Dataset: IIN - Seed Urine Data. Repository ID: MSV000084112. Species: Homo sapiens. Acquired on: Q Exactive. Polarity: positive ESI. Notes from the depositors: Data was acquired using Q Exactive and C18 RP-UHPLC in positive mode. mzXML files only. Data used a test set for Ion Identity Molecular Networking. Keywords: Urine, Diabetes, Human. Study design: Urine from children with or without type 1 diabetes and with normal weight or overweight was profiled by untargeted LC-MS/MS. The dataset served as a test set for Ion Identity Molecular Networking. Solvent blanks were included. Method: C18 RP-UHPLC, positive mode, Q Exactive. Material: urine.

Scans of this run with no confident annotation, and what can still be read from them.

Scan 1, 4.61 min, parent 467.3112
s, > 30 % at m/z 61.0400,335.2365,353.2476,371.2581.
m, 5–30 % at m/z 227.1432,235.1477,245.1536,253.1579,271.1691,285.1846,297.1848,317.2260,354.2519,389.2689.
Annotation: Candidate ion formulas, none certain: C25H43N2O6+, score 0.53. Under C25H43N2O6+: peaks explained: 389.2689 C24H37O4+, 371.2581 C24H35O3+, 353.2476 C24H33O2+, 335.2365 C24H31O+, 317.2260 C24H29+, 253.1579 C18H21O+, 245.1536 C16H21O2+, 235.1477 C18H19+, 227.1432 C16H19O+.

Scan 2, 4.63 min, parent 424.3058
s, > 30 % at m/z 243.1382,307.2414 [C23H31+],353.2475 [C24H33O2+ (loss of H9NO3)],371.2580 [C24H35O3+ (loss of 2 H2O + NH3)],389.2687 [C24H37O4+ (loss of H2O + NH3)].
m, 5–30 % at m/z 147.1171 [C11H15+],197.1325 [C15H17+],213.1641 [C16H21+],245.1530,271.1692,317.2269,335.2367 [C24H31O+ (loss of H11NO4)],354.2506,407.2783 [C24H39O5+ (loss of NH3)].
Annotation: [M+NH4]+ of C24H38O5, probably 3-alpha-7-beta-12-keto, CC(CCC(=O)O)C1CCC2C3C(O)CC4CC(O)CCC4(C)C3CC(=O)C12C. Class: Steroids and steroid derivatives.
Chance of each structure for C24H38O5 [M+NH4]+: 3-alpha-7-beta-12-keto, CC(CCC(=O)O)C1CCC2C3C(O)CC4CC(O)CCC4(C)C3CC(=O)C12C, p=0.81; none of these, p=0.19

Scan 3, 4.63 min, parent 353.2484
s, > 30 % at m/z 243.1381 [C16H19O2+],307.2408 [C23H31+ (loss of CH2O2)],353.2479 [precursor].
m, 5–30 % at m/z 81.0700 [C6H9+],85.0284 [C4H5O2+],123.1167 [C9H15+],145.1007 [C11H13+],197.1329 [C15H17+],199.1483 [C15H19+],211.1484 [C16H19+],253.1590 [C18H21O+],271.1686 [C18H23O2+ (loss of C6H10)],285.1852 [C19H25O2+ (loss of C5H8)],335.2374 [C24H31O+ (loss of H2O)].
Annotation: Composition C24H33O2+; not identified further. This scan alone may not settle the call.

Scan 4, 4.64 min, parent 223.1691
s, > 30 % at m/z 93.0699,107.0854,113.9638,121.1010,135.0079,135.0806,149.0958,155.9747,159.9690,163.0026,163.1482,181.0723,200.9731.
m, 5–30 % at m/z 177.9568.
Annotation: Tentative composition C14H23O2+. Some main peaks are unassigned, so the spectrum may be mixed.

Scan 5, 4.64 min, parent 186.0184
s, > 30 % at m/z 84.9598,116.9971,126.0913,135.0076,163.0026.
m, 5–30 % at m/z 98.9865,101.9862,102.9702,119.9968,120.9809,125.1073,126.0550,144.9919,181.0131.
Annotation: Unknown.

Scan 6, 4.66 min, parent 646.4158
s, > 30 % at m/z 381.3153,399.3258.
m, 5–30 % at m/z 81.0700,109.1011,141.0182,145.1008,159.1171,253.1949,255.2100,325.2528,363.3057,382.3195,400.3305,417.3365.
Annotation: C33H60NO11+; most likely C33H56O11 as [M+NH4]+. No structure assigned.

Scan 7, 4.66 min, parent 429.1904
s, > 30 % at m/z 133.0647 [C9H9O+].
m, 5–30 % at m/z 134.0680,199.0639,217.0750.
w, ≤ 5 % at m/z 259.0116,365.0903.
Annotation: Tentative composition C24H29O7+.

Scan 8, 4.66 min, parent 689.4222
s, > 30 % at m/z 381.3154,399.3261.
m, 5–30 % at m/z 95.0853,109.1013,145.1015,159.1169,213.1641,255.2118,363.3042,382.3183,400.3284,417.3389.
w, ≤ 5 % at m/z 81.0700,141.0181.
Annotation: Low-mass fragments fit 159.1169 C12H15+, 145.1015 C11H13+, 109.1013 C8H13+, 95.0853 C7H11+.

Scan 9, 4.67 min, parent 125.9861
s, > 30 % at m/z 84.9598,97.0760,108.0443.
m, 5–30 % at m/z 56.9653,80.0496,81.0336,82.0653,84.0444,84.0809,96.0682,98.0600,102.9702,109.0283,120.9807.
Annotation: Unassigned.

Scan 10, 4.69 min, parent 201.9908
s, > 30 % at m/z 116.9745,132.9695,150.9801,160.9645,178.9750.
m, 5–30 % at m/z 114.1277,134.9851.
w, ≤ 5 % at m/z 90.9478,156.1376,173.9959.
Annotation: Likely inorganic or metal-containing ion.

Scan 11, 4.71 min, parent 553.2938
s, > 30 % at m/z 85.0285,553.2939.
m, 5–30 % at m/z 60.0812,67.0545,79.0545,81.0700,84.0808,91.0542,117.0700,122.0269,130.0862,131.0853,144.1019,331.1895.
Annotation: Candidate ion formulas, none certain: C28H45N2O7S+, score 0.50. Low-mass fragments fit 144.1019 C7H14NO2+, 131.0853 C10H11+, 130.0862 C6H12NO2+, 117.0700 C9H9+, 91.0542 C7H7+, 85.0285 C4H5O2+, 84.0808 C5H10N+, 81.0700 C6H9+, 79.0545 C6H7+, 67.0545 C5H7+, 60.0812 C3H10N+.

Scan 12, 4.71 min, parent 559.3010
s, > 30 % at m/z 365.2589 [C24H33N2O+],383.2679 [C24H35N2O2+].
m, 5–30 % at m/z 61.0400,135.0916 [C8H11N2+],258.2311,347.2493 [C24H31N2+],559.3007 [precursor].
w, ≤ 5 % at m/z 81.0698,109.1012 [C8H13+],135.1162 [C10H15+],304.2350,315.8721,348.2556,384.2737.
Annotation: Tentative composition C30H43N2O8+.

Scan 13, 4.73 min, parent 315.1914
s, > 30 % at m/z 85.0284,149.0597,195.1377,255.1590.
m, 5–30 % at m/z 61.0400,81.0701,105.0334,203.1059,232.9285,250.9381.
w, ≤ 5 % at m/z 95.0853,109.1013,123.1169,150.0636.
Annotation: Candidate ion formulas, none certain: C15H27N2O5+, score 0.54. If right, neutral C15H26N2O5, [M+H]+. Under C15H27N2O5+: fragments: 255.1590 C14H23O4+, 203.1059 C13H15O2+, 195.1377 C12H19O2+, 149.0597 C9H9O2+, 123.1169 C9H15+, 109.1013 C8H13+, 105.0334 C7H5O+, 85.0284 C4H5O2+, 81.0701 C6H9+.

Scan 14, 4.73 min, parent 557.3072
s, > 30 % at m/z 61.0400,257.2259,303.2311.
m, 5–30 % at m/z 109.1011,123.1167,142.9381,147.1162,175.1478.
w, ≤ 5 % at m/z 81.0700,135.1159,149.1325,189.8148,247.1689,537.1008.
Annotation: Candidate ion formulas, none certain: C27H45N2O10+, score 0.12. Low-mass fragments fit 147.1162 C11H15+, 123.1167 C9H15+, 109.1011 C8H13+.

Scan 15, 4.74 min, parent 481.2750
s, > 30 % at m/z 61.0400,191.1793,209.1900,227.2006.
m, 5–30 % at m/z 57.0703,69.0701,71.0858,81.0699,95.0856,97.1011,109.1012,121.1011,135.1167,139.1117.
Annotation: Candidate ion formulas, none certain: C21H41N2O10+, score 0.66. Under C21H41N2O10+: main product ions: 227.2006 C14H27O2+, 209.1900 C14H25O+, 191.1793 C14H23+, 139.1117 C9H15O+, 135.1167 C10H15+, 121.1011 C9H13+, 109.1012 C8H13+, 97.1011 C7H13+, 95.0856 C7H11+, 81.0699 C6H9+, 71.0858 C5H11+, 69.0701 C5H9+, 57.0703 C4H9+.

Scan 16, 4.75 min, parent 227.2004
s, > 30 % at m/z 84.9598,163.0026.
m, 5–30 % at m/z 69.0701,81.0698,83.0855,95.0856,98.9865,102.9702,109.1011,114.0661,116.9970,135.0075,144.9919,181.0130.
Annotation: Composition C14H27O2+; not identified further. This scan alone may not settle the call. Some main peaks are unassigned, so the spectrum may be mixed.

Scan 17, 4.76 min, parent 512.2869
s, > 30 % at m/z 255.2105 [C19H27+],273.2210 [C19H29O+],319.2264 [C20H31O3+].
m, 5–30 % at m/z 76.0395,85.0284 [C4H5O2+],107.0854 [C8H11+],109.1013 [C8H13+],121.1011 [C9H13+],133.1011 [C10H13+],135.1164 [C10H15+],147.1169 [C11H15+],159.1166 [C12H15+],301.2156 [C20H29O2+],320.2292.
Annotation: C26H42NO9+; most likely C26H38O9 as [M+NH4]+. No structure assigned.

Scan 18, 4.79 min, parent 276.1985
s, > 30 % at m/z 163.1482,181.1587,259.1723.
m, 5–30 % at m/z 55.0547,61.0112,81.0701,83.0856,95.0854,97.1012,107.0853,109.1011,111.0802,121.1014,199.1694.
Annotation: Candidate ion formulas, none certain: C14H30NO2S+, score 0.86. If right, neutral C14H29NO2S, [M+H]+. Under C14H30NO2S+: peaks explained: 259.1723 C14H27O2S+, 199.1694 C12H23O2+, 181.1587 C12H21O+, 163.1482 C12H19+, 121.1014 C9H13+, 111.0802 C7H11O+, 109.1011 C8H13+, 107.0853 C8H11+, 97.1012 C7H13+, 95.0854 C7H11+, 83.0856 C6H11+, 81.0701 C6H9+, 61.0112 C2H5S+, 55.0547 C4H7+. Mass differences fit NH3 to 259.1723.

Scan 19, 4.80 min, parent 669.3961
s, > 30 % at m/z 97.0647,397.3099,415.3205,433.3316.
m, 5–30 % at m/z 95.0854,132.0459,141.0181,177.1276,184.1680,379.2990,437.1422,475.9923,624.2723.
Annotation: Candidate ion formulas, none certain: C37H58NaO9+, score 0.56; C34H57N2O11+, score 0.15. If right, neutral C37H58O9, [M+Na]+. Under C37H58NaO9+: assigned ions: 433.3316 C27H45O4+, 415.3205 C27H43O3+, 397.3099 C27H41O2+, 379.2990 C27H39O+, 177.1276 C12H17O+, 141.0181 C6H5O4+, 97.0647 C6H9O+, 95.0854 C7H11+.

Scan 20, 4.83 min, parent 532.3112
s, > 30 % at m/z 85.0284 [C4H5O2+].
m, 5–30 % at m/z 55.0546 [C4H7+],81.0700 [C6H9+],84.0446 [C4H6NO+],97.1011 [C7H13+],108.0932,202.1069 [C9H16NO4+],206.8704,241.9772,295.1583,337.1688,465.8170,532.3101 [precursor].
w, ≤ 5 % at m/z 102.1066.
Annotation: Tentative composition C26H46NO10+. This ion alone may not settle the call.

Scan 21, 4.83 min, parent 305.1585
s, > 30 % at m/z 129.0182 [C5H5O4+],157.0132 [C6H5O5+].
m, 5–30 % at m/z 57.0703 [C4H9+],139.0025,147.0287 [C5H7O5+],185.0808 [C9H13O4+].
w, ≤ 5 % at m/z 68.9973,111.0076 [C5H3O3+].
Annotation: Tentatively 5-butoxy-3-butoxycarbonyl-3-hydroxy-5-oxopentanoic acid, CCCCOC(=O)CC(O)(CC(=O)O)C(=O)OCCCC or a related isomer (C14H24O7, [M+H]+). Class: Carboxylic acids and derivatives.
Chance of each structure for C14H24O7 [M+H]+: 5-butoxy-3-butoxycarbonyl-3-hydroxy-5-oxopentanoic acid, CCCCOC(=O)CC(O)(CC(=O)O)C(=O)OCCCC, p=0.36; 1,3-Dibutyl citrate, CCCCOC(=O)CC(O)(CC(=O)OCCCC)C(=O)O, p=0.22; CCCCOC(=O)CC(O)(CC(=O)OCC)C(=O)OCC, p=0.03; none of these, p=0.39

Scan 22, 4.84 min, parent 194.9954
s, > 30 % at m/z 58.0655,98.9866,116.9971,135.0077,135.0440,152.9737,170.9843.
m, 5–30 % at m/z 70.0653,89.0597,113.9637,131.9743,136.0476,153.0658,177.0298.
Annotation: Probably not a sample metabolite as such: calcium adduct ion, CaC2H8N4O2Cl+.

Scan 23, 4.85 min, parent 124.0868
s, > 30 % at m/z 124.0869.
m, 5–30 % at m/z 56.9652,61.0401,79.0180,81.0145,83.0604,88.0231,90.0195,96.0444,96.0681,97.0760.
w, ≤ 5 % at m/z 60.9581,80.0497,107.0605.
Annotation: Composition C6H10N3+; not identified further.

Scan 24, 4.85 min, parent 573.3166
s, > 30 % at m/z 379.2736 [C25H35N2O+],397.2863 [C25H37N2O2+].
m, 5–30 % at m/z 61.0398,143.9978,355.0725,484.1948,573.3174 [precursor].
Annotation: Tentative composition C31H45N2O8+.

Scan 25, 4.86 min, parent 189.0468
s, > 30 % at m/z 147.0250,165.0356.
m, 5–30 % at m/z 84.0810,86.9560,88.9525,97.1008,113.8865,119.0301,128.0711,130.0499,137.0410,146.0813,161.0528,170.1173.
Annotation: Low-mass fragments fit 130.0499 C5H8NO3+, 128.0711 C6H10NO2+.

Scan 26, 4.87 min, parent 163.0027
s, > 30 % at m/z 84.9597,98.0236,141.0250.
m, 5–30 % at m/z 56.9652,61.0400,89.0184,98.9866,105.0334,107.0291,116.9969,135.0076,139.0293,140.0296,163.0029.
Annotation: Mass differences fit CO to 135.0076, CH2O2 to 116.9969. Low-mass fragments fit 98.0236 C4H4NO2+.

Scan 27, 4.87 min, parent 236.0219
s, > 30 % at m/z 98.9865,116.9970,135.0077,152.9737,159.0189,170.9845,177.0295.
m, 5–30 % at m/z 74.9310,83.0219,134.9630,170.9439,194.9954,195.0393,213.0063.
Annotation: Probably not a sample metabolite as such: calcium adduct ion, CaC7H8N4O3+.

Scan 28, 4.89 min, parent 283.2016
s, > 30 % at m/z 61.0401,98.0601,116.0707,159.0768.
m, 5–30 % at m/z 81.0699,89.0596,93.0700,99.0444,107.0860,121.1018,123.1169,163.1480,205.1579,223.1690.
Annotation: Candidate ion formulas, none certain: C15H27N2O3+, score 0.74. If right, neutral C15H26N2O3, [M+H]+. Under C15H27N2O3+: main product ions: 223.1690 C14H23O2+, 205.1579 C14H21O+, 163.1480 C12H19+, 159.0768 C6H11N2O3+, 123.1169 C9H15+, 121.1018 C9H13+, 116.0707 C5H10NO2+, 107.0860 C8H11+, 99.0444 C5H7O2+, 98.0601 C5H8NO+, 93.0700 C7H9+, 81.0699 C6H9+.

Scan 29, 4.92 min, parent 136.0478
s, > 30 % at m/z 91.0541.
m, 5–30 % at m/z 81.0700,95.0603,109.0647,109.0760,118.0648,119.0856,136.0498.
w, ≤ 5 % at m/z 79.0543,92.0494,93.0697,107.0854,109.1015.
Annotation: Low-mass fragments fit 81.0700 C6H9+.
